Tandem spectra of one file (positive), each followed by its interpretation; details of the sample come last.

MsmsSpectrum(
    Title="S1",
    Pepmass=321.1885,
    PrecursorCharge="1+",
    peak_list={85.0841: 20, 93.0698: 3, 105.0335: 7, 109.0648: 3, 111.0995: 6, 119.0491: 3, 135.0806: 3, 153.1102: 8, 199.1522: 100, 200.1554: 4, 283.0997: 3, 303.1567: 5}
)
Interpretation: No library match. Candidate ion formulas, none certain: C19H29O2S+, score 0.14. RT = 3.5 min

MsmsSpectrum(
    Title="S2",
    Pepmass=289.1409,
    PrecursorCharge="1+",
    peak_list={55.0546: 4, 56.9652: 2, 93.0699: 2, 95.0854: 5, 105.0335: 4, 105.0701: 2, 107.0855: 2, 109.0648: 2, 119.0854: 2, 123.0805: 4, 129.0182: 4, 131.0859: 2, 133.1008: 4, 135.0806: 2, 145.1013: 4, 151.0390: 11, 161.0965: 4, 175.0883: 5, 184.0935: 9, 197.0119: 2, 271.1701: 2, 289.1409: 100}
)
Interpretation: Ion formula probably C15H22NaO4+. Estimated probability 0.81. RT = 3.5 min.
Fragment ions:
55.0546 C4H7+
93.0699 C7H9+
95.0854 C7H11+
105.0335 C7H5O+
105.0701 C8H9+
107.0855 C8H11+
109.0648 C7H9O+
119.0854 C9H11+
123.0805 C8H11O+
129.0182 C5H5O4+
131.0859 C10H11+
133.1008 C10H13+
135.0806 C9H11O+
145.1013 C11H13+
151.0390 C8H7O3+
161.0965 C11H13O+
289.1409 precursor

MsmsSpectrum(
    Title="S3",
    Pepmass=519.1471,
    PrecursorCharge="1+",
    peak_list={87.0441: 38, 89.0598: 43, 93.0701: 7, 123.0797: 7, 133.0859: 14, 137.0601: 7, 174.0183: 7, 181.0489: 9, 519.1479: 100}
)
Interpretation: Tentatively COc1cc(CO)ccc1OC1OC(COC(=O)c2cc(OC)c(O)c(OC)c2)C(O)C(O)C1O or a related isomer (C23H28O12, [M+Na]+). Likely class: Tannins. Estimated probability 0.51. RT = 3.5 min.
Fragment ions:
87.0441 C4H7O2+
89.0598 C4H9O2+
93.0701 C7H9+
123.0797 C8H11O+
133.0859 C6H13O3+
137.0601 C8H9O2+
181.0489 C9H9O4+
519.1479 precursor
Candidates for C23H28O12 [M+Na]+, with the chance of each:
0.34 COc1cc(CO)ccc1OC1OC(COC(=O)c2cc(OC)c(O)c(OC)c2)C(O)C(O)C1O
0.09 COc1cc(C(=O)OCC2OC(Oc3ccc(CCO)cc3O)C(O)C(O)C2O)cc(OC)c1O
0.07 COc1cc(C(=O)OCC2OC(Oc3cc(CCO)ccc3O)C(O)C(O)C2O)cc(OC)c1O
0.50 none of these

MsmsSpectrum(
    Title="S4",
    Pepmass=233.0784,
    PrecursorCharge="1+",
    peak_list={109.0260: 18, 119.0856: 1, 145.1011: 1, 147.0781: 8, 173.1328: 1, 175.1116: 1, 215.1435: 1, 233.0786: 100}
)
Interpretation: Ion formula probably C11H14NaO4+. Estimated probability 0.89. RT = 3.5 min.
Fragment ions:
109.0260 C4H6NaO2+
147.0781 C8H12NaO+ (loss of C3H2O3)
233.0786 precursor
Candidates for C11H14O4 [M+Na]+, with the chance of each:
0.12 dimethyl bicyclo[2.2.1]hept-5-ene-1,3-dicarboxylate, COC(=O)C1CC2(C(=O)OC)C=CC1C2
0.05 4-(4-methoxyphenoxy)butanoic acid, COc1ccc(OCCCC(=O)O)cc1
0.83 none of these

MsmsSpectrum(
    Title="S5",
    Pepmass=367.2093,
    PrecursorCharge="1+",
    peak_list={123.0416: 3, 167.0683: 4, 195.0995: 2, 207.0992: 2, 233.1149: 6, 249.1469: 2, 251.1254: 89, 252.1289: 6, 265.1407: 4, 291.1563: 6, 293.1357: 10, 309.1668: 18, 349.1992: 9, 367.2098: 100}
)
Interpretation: Likely formula C18H32O6 ([M+Na]+, ion C18H32NaO6+). Estimated probability 0.88. RT = 3.5 min.
Fragment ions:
167.0683 C7H12NaO3+
233.1149 C12H18NaO3+
251.1254 C12H20NaO4+
265.1407 C13H22NaO4+
291.1563 C15H24NaO4+ (loss of C3H8O2)
293.1357 C14H22NaO5+ (loss of C4H10O)
309.1668 C15H26NaO5+ (loss of C3H6O)
349.1992 C18H30NaO5+ (loss of H2O)
367.2098 precursor

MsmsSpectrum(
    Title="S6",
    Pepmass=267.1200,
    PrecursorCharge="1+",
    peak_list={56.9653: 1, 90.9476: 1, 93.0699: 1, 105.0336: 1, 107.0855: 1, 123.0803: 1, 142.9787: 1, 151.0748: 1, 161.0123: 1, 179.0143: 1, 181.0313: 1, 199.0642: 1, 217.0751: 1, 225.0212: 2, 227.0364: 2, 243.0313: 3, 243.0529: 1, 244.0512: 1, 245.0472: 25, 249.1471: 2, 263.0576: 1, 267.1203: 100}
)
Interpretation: Ion formula probably C12H20NaO5+. A better scan would help confirm this. RT = 3.5 min

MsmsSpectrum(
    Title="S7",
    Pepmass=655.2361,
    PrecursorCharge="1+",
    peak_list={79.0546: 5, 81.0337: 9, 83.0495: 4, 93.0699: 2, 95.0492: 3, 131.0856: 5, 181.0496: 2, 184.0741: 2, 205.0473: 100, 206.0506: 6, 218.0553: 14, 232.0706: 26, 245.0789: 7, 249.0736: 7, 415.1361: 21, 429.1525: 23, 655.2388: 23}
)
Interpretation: Likely formula C32H40O13 ([M+Na]+, ion C32H40NaO13+). Estimated probability 0.85. RT = 3.5 min.
Fragment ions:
79.0546 C6H7+
81.0337 C5H5O+
131.0856 C10H11+
205.0473 C9H10NaO4+
218.0553 C10H11NaO4+•
232.0706 C11H13NaO4+•
245.0789 C12H14NaO4+
249.0736 C11H14NaO5+
415.1361 C20H24NaO8+
429.1525 C21H26NaO8+
655.2388 precursor

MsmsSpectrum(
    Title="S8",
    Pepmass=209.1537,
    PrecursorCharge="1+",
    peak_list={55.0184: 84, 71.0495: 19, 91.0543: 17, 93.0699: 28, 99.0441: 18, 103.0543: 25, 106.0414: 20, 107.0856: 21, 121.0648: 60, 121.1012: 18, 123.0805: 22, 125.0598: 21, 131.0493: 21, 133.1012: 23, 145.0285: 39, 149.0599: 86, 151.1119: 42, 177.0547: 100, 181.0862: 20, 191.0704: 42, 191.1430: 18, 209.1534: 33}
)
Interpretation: Composition C13H21O2+; not identified further. Estimated probability 1.00. RT = 3.5 min.
Fragment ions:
55.0184 C3H3O+
71.0495 C4H7O+
91.0543 C7H7+
93.0699 C7H9+
99.0441 C5H7O2+
103.0543 C8H7+
106.0414 C7H6O+•
107.0856 C8H11+
121.0648 C8H9O+ (loss of C5H12O)
121.1012 C9H13+ (loss of C4H8O2)
123.0805 C8H11O+ (loss of C5H10O)
125.0598 C7H9O2+ (loss of C6H12)
133.1012 C10H13+ (loss of C3H8O2)
151.1119 C10H15O+ (loss of C3H6O)
191.1430 C13H19O+ (loss of H2O)
209.1534 precursor

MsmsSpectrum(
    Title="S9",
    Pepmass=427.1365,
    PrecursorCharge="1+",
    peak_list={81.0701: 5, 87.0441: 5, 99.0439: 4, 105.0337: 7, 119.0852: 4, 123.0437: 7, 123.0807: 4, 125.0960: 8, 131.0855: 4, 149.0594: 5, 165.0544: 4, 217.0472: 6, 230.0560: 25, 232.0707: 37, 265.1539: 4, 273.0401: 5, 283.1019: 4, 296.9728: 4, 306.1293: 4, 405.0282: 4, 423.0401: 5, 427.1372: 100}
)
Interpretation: Ion formula probably C21H24NaO8+. Estimated probability 0.79. RT = 3.6 min.
Fragment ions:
81.0701 C6H9+
87.0441 C4H7O2+
99.0439 C5H7O2+
105.0337 C7H5O+
119.0852 C9H11+
123.0437 C7H7O2+
123.0807 C8H11O+
125.0960 C8H13O+
131.0855 C10H11+
149.0594 C9H9O2+
165.0544 C9H9O3+
217.0472 C10H10NaO4+
230.0560 C11H11NaO4+•
232.0707 C11H13NaO4+•
273.0401 C14H9O6+
427.1372 precursor
Candidates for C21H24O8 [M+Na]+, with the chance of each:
0.05 armaosigenin, COc1cc(C(O)C(CO)Oc2c(OC)cc(C=CC=O)cc2OC)ccc1O
0.05 COc1cc(C(=O)C(CO)Oc2c(OC)cc(C=CCO)cc2OC)ccc1O
0.04 COc1cc(C(O)C(CO)Oc2c(OC)cc(C#CCO)cc2OC)ccc1O (in silico)
0.03 COC(=O)C=Cc1ccc(OC(CO)C(O)c2ccc(O)c(OC)c2)c(OC)c1
0.83 none of these

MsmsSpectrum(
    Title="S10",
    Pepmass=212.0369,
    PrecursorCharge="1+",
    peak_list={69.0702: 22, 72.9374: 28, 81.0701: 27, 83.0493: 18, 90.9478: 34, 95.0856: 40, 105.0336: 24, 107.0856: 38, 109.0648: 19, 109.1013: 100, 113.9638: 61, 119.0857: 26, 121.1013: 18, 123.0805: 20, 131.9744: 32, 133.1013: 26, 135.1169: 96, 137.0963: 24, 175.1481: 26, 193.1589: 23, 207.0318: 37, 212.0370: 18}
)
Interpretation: Reads as iron adduct ion (FeC8H14NO2+). Estimated probability 0.90. RT = 3.6 min

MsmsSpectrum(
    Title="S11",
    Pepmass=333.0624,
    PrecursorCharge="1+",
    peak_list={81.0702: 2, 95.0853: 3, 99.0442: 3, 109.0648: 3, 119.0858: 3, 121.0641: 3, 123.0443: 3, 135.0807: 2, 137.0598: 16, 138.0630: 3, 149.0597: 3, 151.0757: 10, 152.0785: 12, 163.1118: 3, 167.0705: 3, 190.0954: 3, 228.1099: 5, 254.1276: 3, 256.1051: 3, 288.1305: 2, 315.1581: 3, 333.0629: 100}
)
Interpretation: Likely Sulfadimethoxine, COc1cc(NS(=O)(=O)c2ccc(N)cc2)nc(OC)n1 (C12H14N4O4S, [M+Na]+). Another ion of the same compound would help confirm this. Estimated probability 0.74. RT = 3.6 min.
Fragment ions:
81.0702 C6H9+
95.0853 C7H11+
99.0442 C5H7O2+
109.0648 C7H9O+
119.0858 C9H11+
121.0641 C8H9O+
123.0443 C7H7O2+
135.0807 C9H11O+
137.0598 C8H9O2+
149.0597 C9H9O2+
151.0757 C9H11O2+
167.0705 C9H11O3+
333.0629 precursor

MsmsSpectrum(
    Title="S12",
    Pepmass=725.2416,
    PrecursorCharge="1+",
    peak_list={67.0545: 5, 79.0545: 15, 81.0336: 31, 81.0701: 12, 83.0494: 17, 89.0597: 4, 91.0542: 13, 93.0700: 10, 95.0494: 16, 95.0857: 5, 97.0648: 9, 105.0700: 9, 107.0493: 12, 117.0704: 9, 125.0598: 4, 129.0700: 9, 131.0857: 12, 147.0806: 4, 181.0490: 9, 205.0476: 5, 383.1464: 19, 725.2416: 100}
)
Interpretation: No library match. Candidate ion formulas, none certain: C30H46O18P+, score 0.37; C35H42NaO15+, score 0.10. Small ions: 131.0857 C10H11+, 129.0700 C10H9+, 125.0598 C7H9O2+, 117.0704 C9H9+, 107.0493 C7H7O+, 105.0700 C8H9+, 97.0648 C6H9O+, 95.0857 C7H11+, 95.0494 C6H7O+, 93.0700 C7H9+, 91.0542 C7H7+, 89.0597 C4H9O2+, 83.0494 C5H7O+, 81.0701 C6H9+, 81.0336 C5H5O+, 79.0545 C6H7+, 67.0545 C5H7+. Commonly read as 91.0542 (benzyl or tropylium), though other structures fit. RT = 3.6 min

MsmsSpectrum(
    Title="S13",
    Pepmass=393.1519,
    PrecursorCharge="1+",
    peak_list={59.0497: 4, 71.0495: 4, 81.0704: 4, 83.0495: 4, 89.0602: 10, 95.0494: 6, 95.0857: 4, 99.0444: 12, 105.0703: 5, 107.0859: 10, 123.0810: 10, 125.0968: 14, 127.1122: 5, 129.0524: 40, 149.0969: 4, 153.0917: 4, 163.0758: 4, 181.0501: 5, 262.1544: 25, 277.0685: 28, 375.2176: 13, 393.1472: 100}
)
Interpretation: Likely formula C18H26O8 ([M+Na]+, ion C18H26NaO8+). Estimated probability 0.77. RT = 3.7 min.
Fragment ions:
59.0497 C3H7O+
71.0495 C4H7O+
81.0704 C6H9+
83.0495 C5H7O+
89.0602 C4H9O2+
95.0494 C6H7O+
95.0857 C7H11+
99.0444 C5H7O2+
105.0703 C8H9+
107.0859 C8H11+
123.0810 C8H11O+
125.0968 C8H13O+
127.1122 C8H15O+
129.0524 C4H10NaO3+
149.0969 C10H13O+
153.0917 C9H13O2+
163.0758 C10H11O2+
181.0501 C9H9O4+
277.0685 C12H14NaO6+

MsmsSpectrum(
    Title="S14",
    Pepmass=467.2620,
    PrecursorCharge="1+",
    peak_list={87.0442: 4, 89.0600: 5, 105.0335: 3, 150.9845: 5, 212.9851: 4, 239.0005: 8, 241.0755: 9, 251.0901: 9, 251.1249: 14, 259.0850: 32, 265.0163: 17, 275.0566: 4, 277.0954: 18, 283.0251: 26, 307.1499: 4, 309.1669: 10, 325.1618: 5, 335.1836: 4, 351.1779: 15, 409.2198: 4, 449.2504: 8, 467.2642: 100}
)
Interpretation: Ion formula probably C23H40NaO8+. A better scan would help confirm this. RT = 3.7 min

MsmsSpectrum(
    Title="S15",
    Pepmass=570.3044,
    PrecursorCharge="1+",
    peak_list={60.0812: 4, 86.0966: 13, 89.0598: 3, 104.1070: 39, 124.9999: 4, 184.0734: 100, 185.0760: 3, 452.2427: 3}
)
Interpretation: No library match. No formula scored well. Small ions: 104.1070 C5H14NO+, 86.0966 C5H12N+. Commonly read as 104.1070 (choline), though other structures fit. RT = 3.7 min

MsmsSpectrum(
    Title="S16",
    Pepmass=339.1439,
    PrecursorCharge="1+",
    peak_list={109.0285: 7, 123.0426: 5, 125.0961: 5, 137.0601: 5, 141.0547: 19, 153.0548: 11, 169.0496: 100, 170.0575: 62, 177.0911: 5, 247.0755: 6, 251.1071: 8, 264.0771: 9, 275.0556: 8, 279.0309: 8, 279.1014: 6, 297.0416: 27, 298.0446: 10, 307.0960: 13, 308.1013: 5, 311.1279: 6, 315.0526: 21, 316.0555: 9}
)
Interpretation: Likely formula C17H22O7 ([M+H]+, ion C17H23O7+). Estimated probability 0.73. RT = 3.7 min.
Fragment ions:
109.0285 C6H5O2+
125.0961 C8H13O+
137.0601 C8H9O2+
141.0547 C7H9O3+
153.0548 C8H9O3+
169.0496 C8H9O4+
170.0575 C8H10O4+•
177.0911 C11H13O2+

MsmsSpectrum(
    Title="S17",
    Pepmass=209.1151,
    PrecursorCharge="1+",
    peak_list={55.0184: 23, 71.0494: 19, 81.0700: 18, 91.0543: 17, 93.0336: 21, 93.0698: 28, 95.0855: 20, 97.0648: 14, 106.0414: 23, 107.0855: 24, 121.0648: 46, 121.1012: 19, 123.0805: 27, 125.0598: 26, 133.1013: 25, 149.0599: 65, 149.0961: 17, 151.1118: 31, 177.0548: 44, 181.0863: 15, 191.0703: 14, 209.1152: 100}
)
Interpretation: Ion formula probably C10H18NaO3+. Another ion of the same compound would help confirm this. Estimated probability 0.59. RT = 3.7 min.
Fragment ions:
55.0184 C3H3O+
71.0494 C4H7O+
81.0700 C6H9+
91.0543 C7H7+
93.0336 C6H5O+
93.0698 C7H9+
95.0855 C7H11+
97.0648 C6H9O+
107.0855 C8H11+
121.0648 C8H9O+ (loss of C2H9NaO2)
121.1012 C9H13+ (loss of CH5NaO3)
123.0805 C8H11O+ (loss of C2H7NaO2)
125.0598 C7H9O2+ (loss of C3H9NaO)
133.1013 C10H13+ (loss of H5NaO3)
149.0961 C10H13O+ (loss of H5NaO2)
151.1118 C10H15O+ (loss of H3NaO2)
209.1152 precursor

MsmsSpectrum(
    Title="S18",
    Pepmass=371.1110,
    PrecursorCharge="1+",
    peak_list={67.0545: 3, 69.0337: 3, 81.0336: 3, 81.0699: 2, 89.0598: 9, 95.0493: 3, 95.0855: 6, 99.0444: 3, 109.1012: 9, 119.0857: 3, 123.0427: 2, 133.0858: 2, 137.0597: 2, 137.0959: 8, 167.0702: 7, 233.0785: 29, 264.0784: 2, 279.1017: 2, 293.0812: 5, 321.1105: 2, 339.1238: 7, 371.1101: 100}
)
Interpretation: Likely formula C18H20O7 ([M+Na]+, ion C18H20NaO7+). A better scan would help confirm this. Estimated probability 0.72. RT = 3.7 min.
Fragment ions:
67.0545 C5H7+
69.0337 C4H5O+
81.0336 C5H5O+
81.0699 C6H9+
89.0598 C4H9O2+
95.0493 C6H7O+
95.0855 C7H11+
99.0444 C5H7O2+
109.1012 C8H13+
119.0857 C9H11+
133.0858 C6H13O3+
137.0597 C8H9O2+
137.0959 C9H13O+
167.0702 C9H11O3+
233.0785 C11H14NaO4+
279.1017 C18H15O3+ (loss of H5NaO4)
293.0812 C18H13O4+ (loss of H7NaO3)
371.1101 precursor

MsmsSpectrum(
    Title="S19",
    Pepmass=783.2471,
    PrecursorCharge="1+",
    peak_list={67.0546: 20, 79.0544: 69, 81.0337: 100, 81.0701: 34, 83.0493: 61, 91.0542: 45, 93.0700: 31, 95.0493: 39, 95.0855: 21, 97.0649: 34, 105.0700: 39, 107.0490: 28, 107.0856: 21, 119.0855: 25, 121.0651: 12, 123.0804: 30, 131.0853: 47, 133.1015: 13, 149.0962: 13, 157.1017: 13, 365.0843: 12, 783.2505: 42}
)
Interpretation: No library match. No formula scored well. Small ions: 157.1017 C12H13+, 149.0962 C10H13O+, 133.1015 C10H13+, 131.0853 C10H11+, 123.0804 C8H11O+, 121.0651 C8H9O+, 119.0855 C9H11+, 107.0856 C8H11+, 105.0700 C8H9+, 97.0649 C6H9O+, 95.0855 C7H11+, 95.0493 C6H7O+, 93.0700 C7H9+, 91.0542 C7H7+, 83.0493 C5H7O+, 81.0701 C6H9+, 81.0337 C5H5O+, 79.0544 C6H7+, 67.0546 C5H7+. Commonly read as 91.0542 (benzyl or tropylium), though other structures fit. RT = 3.8 min

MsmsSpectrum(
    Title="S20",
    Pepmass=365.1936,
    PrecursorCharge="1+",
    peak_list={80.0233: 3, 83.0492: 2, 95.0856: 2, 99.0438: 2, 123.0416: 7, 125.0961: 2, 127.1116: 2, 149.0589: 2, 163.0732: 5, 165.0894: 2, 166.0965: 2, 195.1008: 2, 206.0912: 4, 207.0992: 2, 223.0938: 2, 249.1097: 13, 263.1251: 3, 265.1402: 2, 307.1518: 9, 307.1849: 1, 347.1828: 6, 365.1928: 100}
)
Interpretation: Ion formula probably C18H30NaO6+. Another ion of the same compound would help confirm this. Estimated probability 0.63. RT = 3.8 min.
Fragment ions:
83.0492 C5H7O+
95.0856 C7H11+
99.0438 C5H7O2+
123.0416 C5H8NaO2+
125.0961 C8H13O+
127.1116 C8H15O+
149.0589 C9H9O2+
163.0732 C8H12NaO2+
165.0894 C8H14NaO2+
195.1008 C11H15O3+
207.0992 C10H16NaO3+
223.0938 C10H16NaO4+
249.1097 C12H18NaO4+
263.1251 C13H20NaO4+
265.1402 C13H22NaO4+
307.1518 C15H24NaO5+ (loss of C3H6O)
347.1828 C18H28NaO5+ (loss of H2O)
365.1928 precursor

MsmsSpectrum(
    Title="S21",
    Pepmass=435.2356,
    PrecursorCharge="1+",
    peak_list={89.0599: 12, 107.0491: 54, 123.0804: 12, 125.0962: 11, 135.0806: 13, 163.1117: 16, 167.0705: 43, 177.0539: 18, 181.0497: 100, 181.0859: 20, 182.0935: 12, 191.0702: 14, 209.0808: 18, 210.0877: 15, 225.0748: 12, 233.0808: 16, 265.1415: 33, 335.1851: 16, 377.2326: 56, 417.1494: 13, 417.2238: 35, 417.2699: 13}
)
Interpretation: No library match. No formula scored well. Small ions: 163.1117 C11H15O+, 135.0806 C9H11O+, 125.0962 C8H13O+, 123.0804 C8H11O+, 107.0491 C7H7O+, 89.0599 C4H9O2+. RT = 3.8 min

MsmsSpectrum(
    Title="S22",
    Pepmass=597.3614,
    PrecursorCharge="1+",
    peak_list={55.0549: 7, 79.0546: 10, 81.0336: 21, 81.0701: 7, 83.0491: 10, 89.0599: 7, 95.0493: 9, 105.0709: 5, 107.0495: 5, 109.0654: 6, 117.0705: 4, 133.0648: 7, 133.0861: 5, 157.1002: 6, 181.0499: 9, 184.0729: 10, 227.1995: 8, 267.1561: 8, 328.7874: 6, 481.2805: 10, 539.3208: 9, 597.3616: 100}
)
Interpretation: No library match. No formula scored well. Small ions: 133.0861 C6H13O3+, 117.0705 C9H9+, 109.0654 C7H9O+, 107.0495 C7H7O+, 95.0493 C6H7O+, 89.0599 C4H9O2+, 83.0491 C5H7O+, 81.0701 C6H9+, 81.0336 C5H5O+, 79.0546 C6H7+, 55.0549 C4H7+. Commonly read as 133.0861 (polyethylene glycol unit), 89.0599 (polyethylene glycol unit), though other structures fit. RT = 3.8 min

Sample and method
MS platform: Q Exactive
Run type: blank
Method: C18 RP-UHPLC Q Exactive positive
Study: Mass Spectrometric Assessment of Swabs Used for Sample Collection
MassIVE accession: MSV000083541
